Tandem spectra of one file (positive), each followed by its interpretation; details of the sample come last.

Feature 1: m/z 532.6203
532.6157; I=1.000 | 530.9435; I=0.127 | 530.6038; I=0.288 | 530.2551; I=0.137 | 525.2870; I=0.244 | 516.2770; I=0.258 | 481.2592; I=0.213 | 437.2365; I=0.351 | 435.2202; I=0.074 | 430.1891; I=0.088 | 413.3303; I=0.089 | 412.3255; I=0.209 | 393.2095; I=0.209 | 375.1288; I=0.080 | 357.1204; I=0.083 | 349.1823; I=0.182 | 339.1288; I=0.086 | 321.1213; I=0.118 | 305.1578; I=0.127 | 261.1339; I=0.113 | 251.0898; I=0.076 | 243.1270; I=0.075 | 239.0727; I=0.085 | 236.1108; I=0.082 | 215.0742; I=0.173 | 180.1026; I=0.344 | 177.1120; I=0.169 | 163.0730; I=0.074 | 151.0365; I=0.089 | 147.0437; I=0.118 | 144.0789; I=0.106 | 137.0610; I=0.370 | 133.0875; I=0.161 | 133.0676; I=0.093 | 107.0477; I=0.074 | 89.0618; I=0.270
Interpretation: Fragments with one fitting formula: 137.0610 C8H9O2+, 133.0875 C6H13O3+. RT = 2.8 min

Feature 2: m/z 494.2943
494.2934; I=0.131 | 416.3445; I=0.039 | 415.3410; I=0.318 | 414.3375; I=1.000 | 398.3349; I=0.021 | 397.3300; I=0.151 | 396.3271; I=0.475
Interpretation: C27H44NO5S+; most likely C27H43NO5S as [M+H]+. No structure assigned. Estimated probability 0.81. RT = 2.9 min.
Peaks: 396.3271: C27H42NO+; 414.3375: C27H44NO2+; 494.2934: precursor

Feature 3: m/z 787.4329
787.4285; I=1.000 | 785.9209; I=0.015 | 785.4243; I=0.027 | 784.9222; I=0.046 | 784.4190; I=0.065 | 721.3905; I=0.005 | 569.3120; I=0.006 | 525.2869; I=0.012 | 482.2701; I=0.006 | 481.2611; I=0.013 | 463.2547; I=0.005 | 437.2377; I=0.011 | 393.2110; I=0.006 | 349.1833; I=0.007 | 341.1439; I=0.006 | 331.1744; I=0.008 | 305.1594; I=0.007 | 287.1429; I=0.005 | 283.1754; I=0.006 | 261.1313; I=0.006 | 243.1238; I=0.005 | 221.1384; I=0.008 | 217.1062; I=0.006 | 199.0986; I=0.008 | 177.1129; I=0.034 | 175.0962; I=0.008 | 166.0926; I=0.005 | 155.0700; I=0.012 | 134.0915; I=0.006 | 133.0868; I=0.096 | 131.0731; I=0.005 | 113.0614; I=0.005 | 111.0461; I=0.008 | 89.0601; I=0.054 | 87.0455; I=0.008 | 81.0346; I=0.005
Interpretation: Fragments with one fitting formula: 133.0868 C6H13O3+, 89.0601 C4H9O2+, 81.0346 C5H5O+. RT = 2.8 min

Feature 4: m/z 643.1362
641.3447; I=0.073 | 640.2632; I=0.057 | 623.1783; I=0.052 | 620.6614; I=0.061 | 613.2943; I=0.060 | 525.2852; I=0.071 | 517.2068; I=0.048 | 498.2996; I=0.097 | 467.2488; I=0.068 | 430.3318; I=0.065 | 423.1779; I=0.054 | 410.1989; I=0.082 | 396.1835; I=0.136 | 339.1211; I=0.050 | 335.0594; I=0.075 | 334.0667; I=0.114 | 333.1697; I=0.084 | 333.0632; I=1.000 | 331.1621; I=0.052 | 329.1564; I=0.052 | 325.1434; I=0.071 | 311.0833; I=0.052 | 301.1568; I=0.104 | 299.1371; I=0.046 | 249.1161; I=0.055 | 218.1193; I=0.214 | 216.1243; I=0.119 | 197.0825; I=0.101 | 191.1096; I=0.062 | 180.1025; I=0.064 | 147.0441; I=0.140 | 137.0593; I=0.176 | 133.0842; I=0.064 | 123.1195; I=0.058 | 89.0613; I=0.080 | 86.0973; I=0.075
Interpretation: Tentative composition C24H28N8NaO8S2+. This scan alone may not settle the call. Estimated probability 0.77. RT = 2.9 min.
Peaks: 86.0973: C5H12N+; 137.0593: C6H7N3O+•; 147.0441: C9H7O2+; 180.1025: C10H14NO2+; 410.1989: C23H25N5NaO+

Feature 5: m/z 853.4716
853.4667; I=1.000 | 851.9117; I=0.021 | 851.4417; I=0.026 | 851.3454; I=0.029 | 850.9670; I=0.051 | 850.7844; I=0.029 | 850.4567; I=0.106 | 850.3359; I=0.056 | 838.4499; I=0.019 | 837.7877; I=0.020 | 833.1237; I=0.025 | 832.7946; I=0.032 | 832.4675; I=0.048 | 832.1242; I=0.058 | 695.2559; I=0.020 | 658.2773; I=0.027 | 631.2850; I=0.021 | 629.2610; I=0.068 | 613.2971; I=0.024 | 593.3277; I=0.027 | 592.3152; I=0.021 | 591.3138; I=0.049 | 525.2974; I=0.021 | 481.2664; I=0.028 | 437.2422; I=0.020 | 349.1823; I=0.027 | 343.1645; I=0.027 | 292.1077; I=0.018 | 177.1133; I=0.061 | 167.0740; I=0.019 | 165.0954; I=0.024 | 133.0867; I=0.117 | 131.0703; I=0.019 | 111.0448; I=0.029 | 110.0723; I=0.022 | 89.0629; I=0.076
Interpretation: Fragments with one fitting formula: 133.0867 C6H13O3+, 111.0448 C6H7O2+. RT = 2.9 min

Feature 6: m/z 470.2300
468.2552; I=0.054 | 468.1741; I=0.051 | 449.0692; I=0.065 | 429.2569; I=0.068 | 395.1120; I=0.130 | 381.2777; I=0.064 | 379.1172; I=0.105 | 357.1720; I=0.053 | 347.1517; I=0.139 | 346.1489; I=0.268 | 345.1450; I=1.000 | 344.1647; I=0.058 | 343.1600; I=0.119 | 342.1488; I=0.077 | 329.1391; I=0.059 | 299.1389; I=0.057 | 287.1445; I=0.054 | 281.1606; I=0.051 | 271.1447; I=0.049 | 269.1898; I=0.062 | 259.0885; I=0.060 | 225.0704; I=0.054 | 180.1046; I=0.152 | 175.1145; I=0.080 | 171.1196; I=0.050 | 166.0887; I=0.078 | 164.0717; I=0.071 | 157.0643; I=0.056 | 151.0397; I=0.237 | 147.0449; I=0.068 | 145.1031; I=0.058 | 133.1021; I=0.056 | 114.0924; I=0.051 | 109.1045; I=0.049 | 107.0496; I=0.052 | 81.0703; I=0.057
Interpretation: Fragments with one fitting formula: 133.1021 C10H13+, 114.0924 C6H12NO+, 81.0703 C6H9+. RT = 3.0 min

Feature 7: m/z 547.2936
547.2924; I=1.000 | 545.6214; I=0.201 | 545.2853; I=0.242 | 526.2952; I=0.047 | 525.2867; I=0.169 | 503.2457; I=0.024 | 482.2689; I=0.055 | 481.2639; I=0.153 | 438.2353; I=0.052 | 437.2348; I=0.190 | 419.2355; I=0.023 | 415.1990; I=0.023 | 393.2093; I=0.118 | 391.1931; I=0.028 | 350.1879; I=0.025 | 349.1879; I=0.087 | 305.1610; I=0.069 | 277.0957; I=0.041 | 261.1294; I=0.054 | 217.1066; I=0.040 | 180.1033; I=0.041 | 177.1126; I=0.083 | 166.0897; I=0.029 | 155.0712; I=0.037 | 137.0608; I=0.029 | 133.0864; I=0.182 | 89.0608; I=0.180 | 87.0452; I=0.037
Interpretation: Fragments with one fitting formula: 155.0712 C8H11O3+, 89.0608 C4H9O2+, 87.0452 C4H7O2+. RT = 2.8 min

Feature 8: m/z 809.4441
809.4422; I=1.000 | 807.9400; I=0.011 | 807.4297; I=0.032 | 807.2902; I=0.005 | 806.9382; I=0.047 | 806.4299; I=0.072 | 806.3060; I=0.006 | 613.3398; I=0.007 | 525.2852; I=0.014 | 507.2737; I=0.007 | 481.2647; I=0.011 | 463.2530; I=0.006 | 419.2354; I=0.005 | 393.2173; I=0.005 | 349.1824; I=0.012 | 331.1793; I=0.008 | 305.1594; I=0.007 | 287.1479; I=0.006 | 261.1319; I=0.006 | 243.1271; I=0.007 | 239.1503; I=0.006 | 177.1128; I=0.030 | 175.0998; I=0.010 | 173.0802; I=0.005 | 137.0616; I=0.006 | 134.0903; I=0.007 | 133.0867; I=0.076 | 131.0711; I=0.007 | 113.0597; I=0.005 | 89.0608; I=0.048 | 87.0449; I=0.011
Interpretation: Fragments with one fitting formula: 133.0867 C6H13O3+, 131.0711 C6H11O3+, 89.0608 C4H9O2+, 87.0449 C4H7O2+. RT = 2.8 min

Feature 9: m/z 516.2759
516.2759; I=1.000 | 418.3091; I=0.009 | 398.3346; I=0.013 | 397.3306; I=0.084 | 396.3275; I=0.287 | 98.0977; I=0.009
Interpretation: C27H43NNaO5S+; most likely C27H43NO5S as [M+Na]+. No structure assigned. This ion alone may not settle the call. Estimated probability 0.76. RT = 2.9 min.
Peaks: 396.3275: C25H43NNaO+; 516.2759: precursor

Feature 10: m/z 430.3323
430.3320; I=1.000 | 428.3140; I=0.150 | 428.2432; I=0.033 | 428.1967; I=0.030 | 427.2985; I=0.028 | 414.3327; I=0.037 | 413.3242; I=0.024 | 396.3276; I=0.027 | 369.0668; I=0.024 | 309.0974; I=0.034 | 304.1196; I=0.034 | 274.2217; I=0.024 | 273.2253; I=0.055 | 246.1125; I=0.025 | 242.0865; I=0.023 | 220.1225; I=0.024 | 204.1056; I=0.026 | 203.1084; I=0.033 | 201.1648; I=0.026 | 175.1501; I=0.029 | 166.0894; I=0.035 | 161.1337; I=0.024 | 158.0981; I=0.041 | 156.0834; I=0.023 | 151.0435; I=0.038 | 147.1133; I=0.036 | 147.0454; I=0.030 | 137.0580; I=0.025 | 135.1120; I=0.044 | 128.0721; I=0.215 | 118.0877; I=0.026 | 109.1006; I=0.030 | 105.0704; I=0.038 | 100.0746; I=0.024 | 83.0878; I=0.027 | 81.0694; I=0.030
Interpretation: Tentative composition C27H44NO3+. RT = 2.9 min

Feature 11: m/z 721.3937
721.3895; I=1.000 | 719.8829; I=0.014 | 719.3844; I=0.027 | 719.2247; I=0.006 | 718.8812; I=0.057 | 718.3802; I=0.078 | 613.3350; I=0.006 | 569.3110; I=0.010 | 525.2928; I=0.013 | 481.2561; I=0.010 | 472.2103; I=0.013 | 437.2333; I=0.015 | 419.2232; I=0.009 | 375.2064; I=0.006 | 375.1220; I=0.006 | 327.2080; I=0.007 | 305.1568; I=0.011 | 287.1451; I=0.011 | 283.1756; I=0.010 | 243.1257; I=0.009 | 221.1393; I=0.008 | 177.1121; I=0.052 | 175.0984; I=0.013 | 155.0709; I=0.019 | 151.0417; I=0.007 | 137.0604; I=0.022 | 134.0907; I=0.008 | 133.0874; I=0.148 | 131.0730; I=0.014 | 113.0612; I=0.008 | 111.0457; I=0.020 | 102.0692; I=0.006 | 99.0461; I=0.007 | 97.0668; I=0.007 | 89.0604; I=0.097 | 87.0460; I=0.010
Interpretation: Fragments with one fitting formula: 133.0874 C6H13O3+, 113.0612 C6H9O2+, 89.0604 C4H9O2+. RT = 2.8 min

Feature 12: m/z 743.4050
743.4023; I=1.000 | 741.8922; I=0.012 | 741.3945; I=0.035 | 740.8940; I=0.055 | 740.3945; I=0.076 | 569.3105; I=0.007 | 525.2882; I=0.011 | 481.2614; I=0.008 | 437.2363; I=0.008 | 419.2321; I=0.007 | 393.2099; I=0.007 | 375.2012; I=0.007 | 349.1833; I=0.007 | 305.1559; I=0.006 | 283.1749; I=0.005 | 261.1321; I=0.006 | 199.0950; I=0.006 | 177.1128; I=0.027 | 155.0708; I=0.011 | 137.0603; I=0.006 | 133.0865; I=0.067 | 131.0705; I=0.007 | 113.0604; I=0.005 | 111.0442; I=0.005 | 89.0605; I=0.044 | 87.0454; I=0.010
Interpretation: Fragments with one fitting formula: 113.0604 C6H9O2+, 89.0605 C4H9O2+, 87.0454 C4H7O2+. RT = 2.8 min

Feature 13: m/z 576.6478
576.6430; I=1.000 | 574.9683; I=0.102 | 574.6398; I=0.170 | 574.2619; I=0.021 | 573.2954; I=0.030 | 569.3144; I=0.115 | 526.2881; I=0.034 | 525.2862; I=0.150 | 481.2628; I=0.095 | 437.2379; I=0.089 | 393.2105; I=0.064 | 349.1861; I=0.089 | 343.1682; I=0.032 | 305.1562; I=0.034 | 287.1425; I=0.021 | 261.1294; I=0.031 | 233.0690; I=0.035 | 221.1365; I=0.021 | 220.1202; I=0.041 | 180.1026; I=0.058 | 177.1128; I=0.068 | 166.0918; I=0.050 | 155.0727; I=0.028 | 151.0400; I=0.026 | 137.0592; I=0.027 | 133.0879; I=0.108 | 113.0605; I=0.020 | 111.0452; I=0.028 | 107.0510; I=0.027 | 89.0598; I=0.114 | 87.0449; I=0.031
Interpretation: Fragments with one fitting formula: 113.0605 C6H9O2+, 111.0452 C6H7O2+, 89.0598 C4H9O2+, 87.0449 C4H7O2+. RT = 2.9 min

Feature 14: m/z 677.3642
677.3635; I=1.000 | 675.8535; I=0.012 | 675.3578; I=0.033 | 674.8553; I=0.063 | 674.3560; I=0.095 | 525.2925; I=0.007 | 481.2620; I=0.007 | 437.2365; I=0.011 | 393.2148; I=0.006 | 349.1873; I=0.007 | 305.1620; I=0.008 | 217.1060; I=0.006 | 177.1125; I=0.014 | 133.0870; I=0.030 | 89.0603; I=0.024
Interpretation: Fragments with one fitting formula: 133.0870 C6H13O3+, 89.0603 C4H9O2+. RT = 2.8 min

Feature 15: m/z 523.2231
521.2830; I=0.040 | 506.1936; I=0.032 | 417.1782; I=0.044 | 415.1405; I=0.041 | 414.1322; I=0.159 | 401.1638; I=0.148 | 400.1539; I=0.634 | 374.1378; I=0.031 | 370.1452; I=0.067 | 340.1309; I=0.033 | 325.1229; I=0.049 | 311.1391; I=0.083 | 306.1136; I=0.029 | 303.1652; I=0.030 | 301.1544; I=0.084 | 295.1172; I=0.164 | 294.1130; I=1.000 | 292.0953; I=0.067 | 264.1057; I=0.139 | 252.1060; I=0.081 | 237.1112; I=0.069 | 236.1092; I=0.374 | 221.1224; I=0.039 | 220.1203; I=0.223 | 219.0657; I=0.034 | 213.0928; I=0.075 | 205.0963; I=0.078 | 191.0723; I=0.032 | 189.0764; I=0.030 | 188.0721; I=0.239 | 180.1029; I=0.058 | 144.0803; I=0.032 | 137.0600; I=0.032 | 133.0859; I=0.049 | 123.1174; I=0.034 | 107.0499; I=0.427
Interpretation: Tentative composition C32H31N2O5+. Estimated probability 0.69. RT = 2.9 min.
Peaks: 107.0499: C7H7O+; 180.1029: C10H14NO2+; 188.0721: C11H10NO2+; 213.0928: C14H13O2+; 220.1203: C9H18NO5+; 236.1092: C16H14NO+; 294.1130: C18H16NO3+; 311.1391: C18H19N2O3+; 325.1229: C23H17O2+; 370.1452: C24H20NO3+; 401.1638: C25H23NO4+•

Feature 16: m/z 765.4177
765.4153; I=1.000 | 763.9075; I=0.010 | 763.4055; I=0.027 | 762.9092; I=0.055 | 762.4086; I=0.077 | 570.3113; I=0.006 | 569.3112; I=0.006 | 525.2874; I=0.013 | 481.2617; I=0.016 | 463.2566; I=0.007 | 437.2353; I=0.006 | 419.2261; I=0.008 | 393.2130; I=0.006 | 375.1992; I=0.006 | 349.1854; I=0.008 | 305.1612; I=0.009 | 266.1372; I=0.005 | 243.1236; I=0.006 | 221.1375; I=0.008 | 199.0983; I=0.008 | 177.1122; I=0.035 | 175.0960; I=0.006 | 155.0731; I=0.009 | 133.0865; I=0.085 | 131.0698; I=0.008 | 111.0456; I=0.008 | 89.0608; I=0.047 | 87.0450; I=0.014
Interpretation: Fragments with one fitting formula: 89.0608 C4H9O2+, 87.0450 C4H7O2+. RT = 2.8 min
